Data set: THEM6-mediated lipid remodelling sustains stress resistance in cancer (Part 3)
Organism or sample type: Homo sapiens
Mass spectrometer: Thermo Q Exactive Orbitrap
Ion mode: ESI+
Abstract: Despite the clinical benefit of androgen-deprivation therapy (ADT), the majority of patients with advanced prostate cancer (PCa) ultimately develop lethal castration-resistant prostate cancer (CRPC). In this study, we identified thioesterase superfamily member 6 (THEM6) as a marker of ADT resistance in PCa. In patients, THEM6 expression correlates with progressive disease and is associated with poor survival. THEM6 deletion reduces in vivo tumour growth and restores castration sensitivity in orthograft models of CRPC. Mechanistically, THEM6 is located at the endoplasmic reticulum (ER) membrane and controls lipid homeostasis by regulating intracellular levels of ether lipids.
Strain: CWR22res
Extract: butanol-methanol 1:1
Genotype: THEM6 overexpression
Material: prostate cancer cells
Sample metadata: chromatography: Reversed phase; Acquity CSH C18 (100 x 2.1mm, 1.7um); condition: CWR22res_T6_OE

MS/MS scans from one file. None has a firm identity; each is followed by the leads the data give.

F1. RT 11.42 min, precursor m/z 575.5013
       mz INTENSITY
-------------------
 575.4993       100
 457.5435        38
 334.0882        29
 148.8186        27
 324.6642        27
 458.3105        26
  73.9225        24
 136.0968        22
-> Composition C35H68NaO4+; not identified further. Another ion of the same compound would help confirm this. Much of the strong signal is not assigned to this ion.

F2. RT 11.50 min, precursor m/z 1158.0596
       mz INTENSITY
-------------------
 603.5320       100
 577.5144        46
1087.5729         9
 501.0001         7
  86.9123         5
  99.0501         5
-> Ion formula probably C74H141O8+. Another ion of the same compound would help confirm this. Much of the strong signal is not assigned to this ion.

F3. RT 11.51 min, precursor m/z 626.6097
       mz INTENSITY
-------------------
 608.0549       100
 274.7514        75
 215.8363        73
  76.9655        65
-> Reads as inorganic or metal-containing ion. Estimated probability 0.65.

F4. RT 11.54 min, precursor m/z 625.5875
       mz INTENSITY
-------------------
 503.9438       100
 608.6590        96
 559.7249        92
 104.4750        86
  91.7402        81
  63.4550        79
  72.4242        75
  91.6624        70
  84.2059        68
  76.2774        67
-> Ion formula probably C38H77N2O4+. Much of the strong signal is not assigned to this ion.

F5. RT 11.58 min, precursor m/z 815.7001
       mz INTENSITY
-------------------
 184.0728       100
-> Ion C47H96N2O6P+, likely [M+H]+ of C47H95N2O6P; structure open. Estimated probability 0.90.
Peak assignments: 184.0728 C5H15NO4P+

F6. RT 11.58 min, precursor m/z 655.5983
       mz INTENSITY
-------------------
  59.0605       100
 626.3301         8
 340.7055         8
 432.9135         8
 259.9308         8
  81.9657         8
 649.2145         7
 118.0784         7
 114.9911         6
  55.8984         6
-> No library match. Ranked ion formulas (unconfirmed): C39H79N2O5+ 0.13.

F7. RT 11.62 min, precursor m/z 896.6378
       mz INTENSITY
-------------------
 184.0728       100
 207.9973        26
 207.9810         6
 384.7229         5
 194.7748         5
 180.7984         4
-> Ion formula probably C50H91NO10P+. Estimated probability 0.72.
Peak assignments: 184.0728 C5H15NO4P+

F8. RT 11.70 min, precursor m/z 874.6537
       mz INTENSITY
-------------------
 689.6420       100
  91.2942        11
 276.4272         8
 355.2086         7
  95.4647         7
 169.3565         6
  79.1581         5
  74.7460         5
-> Composition C48H93NO10P+; not identified further. Likely class: Glycerophospholipids. This scan alone may not settle the call. Estimated probability 0.97.
Peak assignments: 689.6420 C45H85O4+
